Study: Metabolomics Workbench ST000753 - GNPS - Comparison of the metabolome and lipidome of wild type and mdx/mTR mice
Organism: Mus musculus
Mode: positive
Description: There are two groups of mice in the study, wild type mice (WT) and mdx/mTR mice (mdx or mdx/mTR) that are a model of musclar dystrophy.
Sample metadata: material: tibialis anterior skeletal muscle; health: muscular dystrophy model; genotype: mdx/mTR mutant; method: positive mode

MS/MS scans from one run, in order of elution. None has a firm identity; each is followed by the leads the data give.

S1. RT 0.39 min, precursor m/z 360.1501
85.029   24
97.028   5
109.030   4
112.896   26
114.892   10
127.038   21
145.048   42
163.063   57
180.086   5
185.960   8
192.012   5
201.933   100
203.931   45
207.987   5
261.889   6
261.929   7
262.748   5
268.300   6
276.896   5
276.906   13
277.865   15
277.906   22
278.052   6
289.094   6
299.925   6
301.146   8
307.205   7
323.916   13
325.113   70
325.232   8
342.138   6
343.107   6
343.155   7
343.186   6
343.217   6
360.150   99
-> Neutral losses: H2O + NH3 to 325.113. Low-mass fragments fit 85.029 C4H5O2+.

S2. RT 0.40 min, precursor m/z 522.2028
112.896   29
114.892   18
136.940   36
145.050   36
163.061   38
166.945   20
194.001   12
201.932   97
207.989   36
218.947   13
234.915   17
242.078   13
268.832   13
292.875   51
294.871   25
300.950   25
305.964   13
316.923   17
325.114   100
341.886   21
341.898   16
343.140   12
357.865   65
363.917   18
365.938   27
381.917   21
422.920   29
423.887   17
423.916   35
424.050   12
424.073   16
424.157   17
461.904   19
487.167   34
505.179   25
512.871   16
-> Best ion formula, uncertain: C18H36NO16+.

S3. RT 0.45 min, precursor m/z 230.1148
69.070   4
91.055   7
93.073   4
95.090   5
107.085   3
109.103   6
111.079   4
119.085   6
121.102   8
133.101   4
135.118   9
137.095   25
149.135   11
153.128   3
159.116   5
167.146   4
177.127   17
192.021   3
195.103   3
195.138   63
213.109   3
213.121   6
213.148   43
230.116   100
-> Low-mass fragments fit 159.116 C12H15+, 153.128 C10H17O+, 135.118 C10H15+, 133.101 C10H13+, 107.085 C8H11+, 69.070 C5H9+.

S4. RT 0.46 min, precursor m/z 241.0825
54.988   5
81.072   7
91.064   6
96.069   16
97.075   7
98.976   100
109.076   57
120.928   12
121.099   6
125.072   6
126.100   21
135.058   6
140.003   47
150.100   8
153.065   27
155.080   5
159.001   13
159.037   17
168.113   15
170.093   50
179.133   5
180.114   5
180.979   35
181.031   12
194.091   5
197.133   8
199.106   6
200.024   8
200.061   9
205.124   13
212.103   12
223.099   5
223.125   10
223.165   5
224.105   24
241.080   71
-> Low-mass fragments fit 109.076 C6H9N2+.

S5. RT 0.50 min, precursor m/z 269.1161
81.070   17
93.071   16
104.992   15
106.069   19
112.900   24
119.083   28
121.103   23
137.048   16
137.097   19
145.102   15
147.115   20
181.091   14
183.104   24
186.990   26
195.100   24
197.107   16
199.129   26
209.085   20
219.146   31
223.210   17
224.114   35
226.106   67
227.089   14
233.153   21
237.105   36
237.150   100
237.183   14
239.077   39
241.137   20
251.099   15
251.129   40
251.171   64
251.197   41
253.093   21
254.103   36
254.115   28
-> Low-mass fragments fit 145.102 C11H13+, 137.097 C9H13O+, 93.071 C7H9+, 81.070 C6H9+.

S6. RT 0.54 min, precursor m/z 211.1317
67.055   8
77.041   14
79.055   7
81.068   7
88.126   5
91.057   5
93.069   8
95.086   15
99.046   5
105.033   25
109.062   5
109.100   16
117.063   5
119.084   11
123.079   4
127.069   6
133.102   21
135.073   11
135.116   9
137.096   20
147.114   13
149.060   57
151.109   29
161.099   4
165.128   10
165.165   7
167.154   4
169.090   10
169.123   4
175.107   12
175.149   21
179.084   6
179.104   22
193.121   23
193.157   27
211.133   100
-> Best ion formula, uncertain: C12H19O3+. The call may need more than this one scan.

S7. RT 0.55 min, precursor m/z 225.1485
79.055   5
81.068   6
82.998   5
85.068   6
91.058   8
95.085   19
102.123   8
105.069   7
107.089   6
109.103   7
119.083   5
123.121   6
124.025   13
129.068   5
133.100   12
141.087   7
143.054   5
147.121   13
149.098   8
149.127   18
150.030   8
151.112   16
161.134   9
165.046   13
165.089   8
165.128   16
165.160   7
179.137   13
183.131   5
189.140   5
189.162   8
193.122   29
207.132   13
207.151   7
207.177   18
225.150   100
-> Neutral losses: CH4O to 193.122, C2H4O2 to 165.128. Low-mass fragments fit 165.128 C11H17O+, 151.112 C10H15O+, 133.100 C10H13+, 105.069 C8H9+, 95.085 C7H11+.

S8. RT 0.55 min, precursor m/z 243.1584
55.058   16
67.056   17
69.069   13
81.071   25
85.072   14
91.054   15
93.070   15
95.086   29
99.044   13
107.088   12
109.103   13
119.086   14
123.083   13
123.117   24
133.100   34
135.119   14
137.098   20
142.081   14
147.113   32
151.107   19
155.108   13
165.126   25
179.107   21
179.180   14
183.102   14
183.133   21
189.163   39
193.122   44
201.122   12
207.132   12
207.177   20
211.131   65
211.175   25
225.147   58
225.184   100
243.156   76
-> Neutral losses: H2O to 225.147, CH4O to 211.131. Low-mass fragments fit 155.108 C9H15O2+, 123.117 C9H15+, 99.044 C5H7O2+, 95.086 C7H11+, 93.070 C7H9+, 69.069 C5H9+.

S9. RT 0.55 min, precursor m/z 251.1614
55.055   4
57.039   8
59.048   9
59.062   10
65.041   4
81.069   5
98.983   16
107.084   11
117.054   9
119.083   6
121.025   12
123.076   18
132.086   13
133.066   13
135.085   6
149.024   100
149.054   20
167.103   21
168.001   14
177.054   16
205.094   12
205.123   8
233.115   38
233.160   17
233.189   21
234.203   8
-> Low-mass fragments fit 117.054 C5H9O3+, 59.048 C3H7O+.

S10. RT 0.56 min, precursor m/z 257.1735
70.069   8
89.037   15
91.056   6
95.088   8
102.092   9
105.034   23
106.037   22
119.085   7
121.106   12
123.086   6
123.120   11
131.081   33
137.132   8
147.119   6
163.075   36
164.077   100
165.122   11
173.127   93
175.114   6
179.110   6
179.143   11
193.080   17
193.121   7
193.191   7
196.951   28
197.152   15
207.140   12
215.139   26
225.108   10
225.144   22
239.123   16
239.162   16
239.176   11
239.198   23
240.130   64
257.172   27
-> Neutral losses: H2O to 239.162, C2H4O2 to 197.152. Low-mass fragments fit 137.132 C10H17+.

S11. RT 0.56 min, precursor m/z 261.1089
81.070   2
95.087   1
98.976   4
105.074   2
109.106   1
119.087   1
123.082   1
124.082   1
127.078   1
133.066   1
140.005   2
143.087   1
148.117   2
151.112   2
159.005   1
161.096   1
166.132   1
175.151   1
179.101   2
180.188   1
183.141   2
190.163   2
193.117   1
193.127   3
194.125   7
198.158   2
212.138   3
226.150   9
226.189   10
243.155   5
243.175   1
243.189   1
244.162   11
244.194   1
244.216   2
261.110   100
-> Ion formula C13H18NaO4+; adduct and structure open. Another ion of the same compound would help confirm this.

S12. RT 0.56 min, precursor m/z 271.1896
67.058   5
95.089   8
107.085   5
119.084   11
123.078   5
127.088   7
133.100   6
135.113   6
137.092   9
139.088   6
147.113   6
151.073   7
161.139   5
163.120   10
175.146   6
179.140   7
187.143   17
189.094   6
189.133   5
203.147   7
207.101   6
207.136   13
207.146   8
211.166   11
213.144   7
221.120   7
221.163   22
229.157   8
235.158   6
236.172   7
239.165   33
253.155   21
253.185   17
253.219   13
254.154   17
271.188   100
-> Low-mass fragments fit 107.085 C8H11+.

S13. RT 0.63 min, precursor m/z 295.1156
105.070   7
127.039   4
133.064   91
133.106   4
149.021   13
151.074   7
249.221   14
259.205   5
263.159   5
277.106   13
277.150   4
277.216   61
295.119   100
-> Neutral losses: H2O to 277.106. Low-mass fragments fit 105.070 C8H9+.

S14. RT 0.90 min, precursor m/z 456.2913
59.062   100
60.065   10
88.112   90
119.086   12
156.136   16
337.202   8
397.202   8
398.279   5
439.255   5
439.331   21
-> Low-mass fragments fit 119.086 C9H11+, 88.112 C5H14N+.

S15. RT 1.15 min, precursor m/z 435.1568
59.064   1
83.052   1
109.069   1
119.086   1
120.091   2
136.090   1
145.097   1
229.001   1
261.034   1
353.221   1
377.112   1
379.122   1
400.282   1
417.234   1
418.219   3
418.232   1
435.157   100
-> Low-mass fragments fit 145.097 C6H13N2O2+, 119.086 C9H11+.
